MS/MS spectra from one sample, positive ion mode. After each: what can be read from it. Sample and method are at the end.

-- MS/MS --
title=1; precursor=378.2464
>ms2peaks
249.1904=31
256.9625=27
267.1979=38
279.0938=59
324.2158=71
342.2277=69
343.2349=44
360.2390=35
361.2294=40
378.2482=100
Ion formula probably C18H36NO7+. This scan alone may not settle the call. Observed at 676 s.

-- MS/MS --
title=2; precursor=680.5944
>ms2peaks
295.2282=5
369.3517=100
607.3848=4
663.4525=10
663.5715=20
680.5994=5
[M+NH4]+ of C45H74O3; a weak lead is CCCc1oc(CCCCCCCCC(=O)OC2CCC3(C)C(=CCC4C3CCC3(C)C(C(C)CCCC(C)C)CCC43)C2)c(C)c1C or something close to it. Class: Steroids and steroid derivatives. Observed at 602 s.
Peak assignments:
- 295.2282: C18H31O3+
- 369.3517: C27H45+
- 663.5715: C45H75O3+ loss of NH3
- 680.5994: C45H78NO3+ (precursor)

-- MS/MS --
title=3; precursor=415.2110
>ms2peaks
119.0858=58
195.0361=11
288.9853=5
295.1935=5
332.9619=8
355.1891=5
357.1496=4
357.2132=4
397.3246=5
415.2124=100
Ion formula probably C24H31O6+. Observed at 689 s.
Candidates, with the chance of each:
- CCc1ccc(C2OC3COC(c4ccc(CC)cc4)OC3C(C(O)CO)O2)cc1 as [M+H]+, p=0.34
- Dimethyldibenzylidene sorbitol, Cc1ccc(C2OC3COC(c4ccc(C)c(C)c4)OC3C(C(O)CO)O2)cc1C as [M+H]+, p=0.08
- Schizandrin, COc1cc2c(c(OC)c1OC)-c1c(cc(OC)c(OC)c1OC)CC(C)(O)C(C)C2 as [M+H-H2O]+, p=0.06
- something else, p=0.52
Peak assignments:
- 119.0858: C9H11+
- 355.1891: C22H27O4+ loss of C2H4O2
- 415.2124: C24H31O6+ (precursor)

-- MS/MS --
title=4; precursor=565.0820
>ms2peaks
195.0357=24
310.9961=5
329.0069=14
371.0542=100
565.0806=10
Ranked ion formulas (unconfirmed): C16H27N2O16P2+ (score 0.11, explains 95%). Observed at 706 s.

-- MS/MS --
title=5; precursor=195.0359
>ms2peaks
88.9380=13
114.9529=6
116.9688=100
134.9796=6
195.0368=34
Reads as inorganic or metal-containing ion. Observed at 702 s.

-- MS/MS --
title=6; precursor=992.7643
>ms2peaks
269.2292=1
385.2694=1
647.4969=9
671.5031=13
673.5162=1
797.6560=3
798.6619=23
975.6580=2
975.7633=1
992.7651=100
Ion formula probably C65H102NO6+. Observed at 594 s.
Peak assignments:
- 671.5031: C45H67O4+
- 673.5162: C45H69O4+
- 798.6619: C50H88NO6+
- 992.7651: C65H102NO6+ (precursor)

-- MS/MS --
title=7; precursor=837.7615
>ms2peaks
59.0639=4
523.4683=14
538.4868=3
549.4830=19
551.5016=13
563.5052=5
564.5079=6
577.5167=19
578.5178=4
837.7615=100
Ion formula probably C51H101N2O6+. Another ion of the same compound would help confirm this. Observed at 623 s.
Peak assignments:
- 538.4868: C33H64NO4+
- 549.4830: C30H65N2O6+
- 551.5016: C35H67O4+
- 563.5052: C36H67O4+
- 837.7615: C51H101N2O6+ (precursor)

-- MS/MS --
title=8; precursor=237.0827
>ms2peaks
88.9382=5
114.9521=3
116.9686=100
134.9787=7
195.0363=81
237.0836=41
Likely calcium adduct ion: CaC8H21O3S+. Observed at 668 s.

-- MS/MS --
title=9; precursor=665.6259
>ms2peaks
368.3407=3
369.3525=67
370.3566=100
The ion is C46H81O2+. Observed at 635 s.

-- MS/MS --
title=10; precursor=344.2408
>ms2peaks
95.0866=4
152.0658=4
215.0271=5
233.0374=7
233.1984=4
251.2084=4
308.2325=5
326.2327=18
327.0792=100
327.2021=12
Ion formula probably C18H34NO5+. Another ion of the same compound would help confirm this. Much of the strong signal is not assigned to this ion. Observed at 679 s.

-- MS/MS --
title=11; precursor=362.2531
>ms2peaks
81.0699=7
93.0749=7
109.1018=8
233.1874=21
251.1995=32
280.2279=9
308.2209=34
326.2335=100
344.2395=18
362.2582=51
Losses from the precursor: 2 H2O to 326.2335. Ranked ion formulas (unconfirmed): C18H36NO6+ (score 0.93, explains 52%). Top candidate: [M+H]+ of C18H35NO6. Under C18H36NO6+: assigned ions: 326.2335 C18H32NO4+, 308.2209 C18H30NO3+, 280.2279 C17H30NO2+, 251.1995 C16H27O2+, 109.1018 C8H13+, 81.0699 C6H9+. Observed at 584 s.

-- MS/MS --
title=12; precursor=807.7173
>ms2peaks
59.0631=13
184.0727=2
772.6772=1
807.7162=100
Ion formula probably C49H95N2O6+. Another ion of the same compound would help confirm this. Observed at 590 s.

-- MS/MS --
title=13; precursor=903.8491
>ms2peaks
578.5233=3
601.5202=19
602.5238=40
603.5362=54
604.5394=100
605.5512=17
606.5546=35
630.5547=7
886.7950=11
Ion formula probably C57H111N2O5+. Another ion of the same compound would help confirm this. Observed at 644 s.

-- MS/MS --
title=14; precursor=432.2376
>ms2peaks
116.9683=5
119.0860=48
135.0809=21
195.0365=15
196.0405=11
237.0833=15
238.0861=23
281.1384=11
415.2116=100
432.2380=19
Ion formula probably C24H34NO6+. This spectrum alone may not be enough to confirm it. Observed at 701 s.
Peak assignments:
- 119.0860: C9H11+
- 135.0809: C9H11O+
- 281.1384: C15H21O5+
- 415.2116: C24H31O6+ loss of NH3
- 432.2380: C24H34NO6+ (precursor)

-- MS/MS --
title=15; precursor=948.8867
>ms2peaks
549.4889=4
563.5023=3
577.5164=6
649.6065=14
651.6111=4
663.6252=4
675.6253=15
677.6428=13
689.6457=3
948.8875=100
Not annotated. Observed at 691 s.

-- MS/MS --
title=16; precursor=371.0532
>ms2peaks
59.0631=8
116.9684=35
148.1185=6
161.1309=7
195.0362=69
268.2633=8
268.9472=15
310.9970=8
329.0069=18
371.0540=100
Reads as metal adduct ion. This scan alone may not settle the call. Observed at 669 s.

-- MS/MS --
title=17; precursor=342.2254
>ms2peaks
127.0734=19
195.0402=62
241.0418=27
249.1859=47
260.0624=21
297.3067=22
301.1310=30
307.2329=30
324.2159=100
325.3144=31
Losses from the precursor: H2O to 324.2159. Observed at 679 s.

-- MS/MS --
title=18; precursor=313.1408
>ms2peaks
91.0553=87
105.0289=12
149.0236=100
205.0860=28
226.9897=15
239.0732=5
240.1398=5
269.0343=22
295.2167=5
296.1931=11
By mass alone: 91.0553 C7H7+. Often a marker: 91.0553 (benzyl or tropylium); isomers are possible. Ranked ion formulas (unconfirmed): C19H21O4+ (score 0.16, explains 38%). Observed at 699 s.

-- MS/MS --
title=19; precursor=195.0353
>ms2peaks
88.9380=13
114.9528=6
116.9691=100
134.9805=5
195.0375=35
Reads as inorganic or metal-containing ion. Observed at 668 s.

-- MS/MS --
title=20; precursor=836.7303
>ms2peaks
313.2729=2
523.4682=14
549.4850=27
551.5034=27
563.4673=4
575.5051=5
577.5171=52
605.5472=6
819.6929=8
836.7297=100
Ion formula probably C51H98NO7+. Observed at 592 s.
Peak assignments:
- 313.2729: C19H37O3+
- 551.5034: C35H67O4+
- 563.4673: C35H63O5+
- 575.5051: C37H67O4+
- 577.5171: C37H69O4+
- 836.7297: C51H98NO7+ (precursor)

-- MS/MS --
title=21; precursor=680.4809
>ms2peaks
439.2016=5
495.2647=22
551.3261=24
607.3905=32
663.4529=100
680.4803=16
[M+NH4]+ of C42H63O4P; probably Tris(2,4-di-tert-butylphenyl)phosphate, CC(C)(C)c1ccc(OP(=O)(Oc2ccc(C(C)(C)C)cc2C(C)(C)C)Oc2ccc(C(C)(C)C)cc2C(C)(C)C)c(C(C)(C)C)c1 or a near isomer. Class: Organic phosphoric acids and derivatives. Observed at 721 s.
Candidates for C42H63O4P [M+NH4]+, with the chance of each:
- Tris(2,4-di-tert-butylphenyl)phosphate, CC(C)(C)c1ccc(OP(=O)(Oc2ccc(C(C)(C)C)cc2C(C)(C)C)Oc2ccc(C(C)(C)C)cc2C(C)(C)C)c(C(C)(C)C)c1, p=0.36
- tris(3,5-ditert-butylphenyl) phosphate, CC(C)(C)c1cc(OP(=O)(Oc2cc(C(C)(C)C)cc(C(C)(C)C)c2)Oc2cc(C(C)(C)C)cc(C(C)(C)C)c2)cc(C(C)(C)C)c1, p=0.04
- something else, p=0.60
Peak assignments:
- 439.2016: C26H32O4P+
- 495.2647: C30H40O4P+
- 551.3261: C34H48O4P+
- 607.3905: C38H56O4P+ loss of C4H11N
- 663.4529: C42H64O4P+ loss of NH3
- 680.4803: C42H67NO4P+ (precursor)

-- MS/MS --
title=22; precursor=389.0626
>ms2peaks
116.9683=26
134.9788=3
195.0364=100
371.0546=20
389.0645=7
The ion at 195.0364 would be the monomer if this is a proton-bound dimer. Losses from the precursor: H2O to 371.0546. Observed at 669 s.

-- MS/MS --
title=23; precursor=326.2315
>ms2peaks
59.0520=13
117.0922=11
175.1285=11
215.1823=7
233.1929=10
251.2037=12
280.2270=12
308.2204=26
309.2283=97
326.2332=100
The ion is C18H32NO4+. May be an in-source fragment. Observed at 692 s.

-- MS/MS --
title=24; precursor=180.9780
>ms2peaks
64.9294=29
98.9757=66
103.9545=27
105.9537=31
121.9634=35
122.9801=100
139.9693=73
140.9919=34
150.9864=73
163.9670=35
Reads as inorganic or metal-containing ion. Observed at 707 s.

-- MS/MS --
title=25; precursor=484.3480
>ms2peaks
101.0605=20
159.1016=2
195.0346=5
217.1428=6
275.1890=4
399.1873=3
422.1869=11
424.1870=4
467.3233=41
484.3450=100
Losses from the precursor: NH3 to 467.3233. By mass alone: 101.0605 C5H9O2+. Observed at 807 s.

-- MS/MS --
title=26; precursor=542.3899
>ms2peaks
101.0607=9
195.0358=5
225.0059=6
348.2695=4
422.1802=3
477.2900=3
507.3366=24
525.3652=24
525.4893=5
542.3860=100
Losses from the precursor: NH3 to 525.3652. By mass alone: 101.0607 C5H9O2+. Observed at 745 s.

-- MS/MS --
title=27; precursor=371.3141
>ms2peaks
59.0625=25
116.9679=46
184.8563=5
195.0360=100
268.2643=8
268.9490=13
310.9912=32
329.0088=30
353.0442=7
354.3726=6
Ion formula probably C22H43O4+. This spectrum alone may not be enough to confirm it. Much of the strong signal is not assigned to this ion. Observed at 826 s.

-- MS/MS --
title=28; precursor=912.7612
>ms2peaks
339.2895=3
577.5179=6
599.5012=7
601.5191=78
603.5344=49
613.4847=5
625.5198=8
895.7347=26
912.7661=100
Ion formula probably C57H102NO7+. Observed at 593 s.
Peak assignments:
- 577.5179: C37H69O4+
- 599.5012: C39H67O4+
- 601.5191: C39H69O4+
- 603.5344: C39H71O4+
- 613.4847: C39H65O5+
- 625.5198: C41H69O4+
- 895.7347: C57H99O7+ loss of NH3
- 912.7661: C57H102NO7+ (precursor)

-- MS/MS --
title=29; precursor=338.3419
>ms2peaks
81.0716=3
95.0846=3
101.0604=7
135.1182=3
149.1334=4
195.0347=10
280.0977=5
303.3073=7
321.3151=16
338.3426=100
Likely the lipid FA 22:1 amide (C22H43NO, [M+H]+). Observed at 703 s.

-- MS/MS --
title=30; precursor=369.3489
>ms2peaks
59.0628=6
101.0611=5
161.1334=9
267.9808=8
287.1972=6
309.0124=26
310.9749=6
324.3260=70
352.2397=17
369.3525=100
Ion formula probably C27H45+. This spectrum alone may not be enough to confirm it. Observed at 748 s.

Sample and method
Species: Homo sapiens
Study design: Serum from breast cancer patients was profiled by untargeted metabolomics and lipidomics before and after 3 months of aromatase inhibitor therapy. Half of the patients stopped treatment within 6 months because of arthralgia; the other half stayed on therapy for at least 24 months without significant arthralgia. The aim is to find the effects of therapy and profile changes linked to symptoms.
Time: baseline
Treatment: before aromatase inhibitor therapy
Material: serum
Method: positive mode
Clinical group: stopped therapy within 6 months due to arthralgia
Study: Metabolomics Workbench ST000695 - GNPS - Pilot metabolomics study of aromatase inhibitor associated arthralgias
